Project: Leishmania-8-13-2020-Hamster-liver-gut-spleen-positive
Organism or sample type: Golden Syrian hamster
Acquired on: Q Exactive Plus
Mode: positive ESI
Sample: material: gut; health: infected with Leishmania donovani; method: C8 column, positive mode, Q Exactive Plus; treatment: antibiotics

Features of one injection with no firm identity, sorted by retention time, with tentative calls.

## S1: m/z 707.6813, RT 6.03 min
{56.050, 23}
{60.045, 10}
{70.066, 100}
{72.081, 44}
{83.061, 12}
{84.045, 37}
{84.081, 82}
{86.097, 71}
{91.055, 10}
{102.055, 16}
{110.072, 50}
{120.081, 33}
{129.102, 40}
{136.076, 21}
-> By mass alone: 120.081 C8H10N+, 110.072 C5H8N3+, 102.055 C4H8NO2+, 91.055 C7H7+, 86.097 C5H12N+, 84.081 C5H10N+, 84.045 C4H6NO+, 83.061 C4H7N2+, 72.081 C4H10N+, 70.066 C4H8N+, 60.045 C2H6NO+, 56.050 C3H6N+. Ranked ion formulas (unconfirmed): C48H87N2O+ 0.14. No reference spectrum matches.

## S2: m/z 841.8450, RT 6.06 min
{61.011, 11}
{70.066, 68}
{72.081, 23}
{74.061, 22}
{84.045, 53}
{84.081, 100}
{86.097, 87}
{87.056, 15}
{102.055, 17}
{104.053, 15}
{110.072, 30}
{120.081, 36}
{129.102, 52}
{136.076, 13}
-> By mass alone: 120.081 C8H10N+, 110.072 C5H8N3+, 102.055 C4H8NO2+, 87.056 C3H7N2O+, 86.097 C5H12N+, 84.081 C5H10N+, 84.045 C4H6NO+, 74.061 C3H8NO+, 72.081 C4H10N+, 70.066 C4H8N+. No formula scored well. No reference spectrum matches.

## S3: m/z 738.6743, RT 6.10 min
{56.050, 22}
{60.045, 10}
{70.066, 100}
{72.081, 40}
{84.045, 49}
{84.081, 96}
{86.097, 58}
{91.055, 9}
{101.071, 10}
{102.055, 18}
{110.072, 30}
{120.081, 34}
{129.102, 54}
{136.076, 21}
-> By mass alone: 120.081 C8H10N+, 110.072 C5H8N3+, 102.055 C4H8NO2+, 101.071 C4H9N2O+, 91.055 C7H7+, 86.097 C5H12N+, 84.081 C5H10N+, 84.045 C4H6NO+, 72.081 C4H10N+, 70.066 C4H8N+, 60.045 C2H6NO+, 56.050 C3H6N+. No formula scored well. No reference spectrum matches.

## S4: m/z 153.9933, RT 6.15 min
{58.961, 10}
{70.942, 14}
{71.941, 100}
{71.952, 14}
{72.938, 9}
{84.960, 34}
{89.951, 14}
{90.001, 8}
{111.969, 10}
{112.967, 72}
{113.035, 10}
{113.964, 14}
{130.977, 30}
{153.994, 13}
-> Reads as inorganic or metal-containing ion.

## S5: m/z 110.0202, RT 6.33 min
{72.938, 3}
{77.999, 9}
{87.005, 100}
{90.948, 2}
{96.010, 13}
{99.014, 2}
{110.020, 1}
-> Reads as magnesium adduct ion (MgC2H4N3O+).

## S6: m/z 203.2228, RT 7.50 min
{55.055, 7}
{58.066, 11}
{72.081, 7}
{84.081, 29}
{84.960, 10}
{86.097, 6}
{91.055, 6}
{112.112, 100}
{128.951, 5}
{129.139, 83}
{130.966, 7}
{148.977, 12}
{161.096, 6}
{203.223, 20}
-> [M+H]+ of C10H26N4, probably Spermine, NCCCNCCCCNCCCN.
Assigned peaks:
- 203.223: C10H27N4+ (precursor)
- 129.139: C7H17N2+ (*CCCCNCCCN)
- 91.055: C7H7+
- 86.097: C5H12N+
- 84.081: C5H10N+
- 72.081: C4H10N+
- 58.066: C3H8N+
- 55.055: C4H7+
Chance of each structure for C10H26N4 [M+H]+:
- 88% Spermine, NCCCNCCCCNCCCN
- 12% none of these
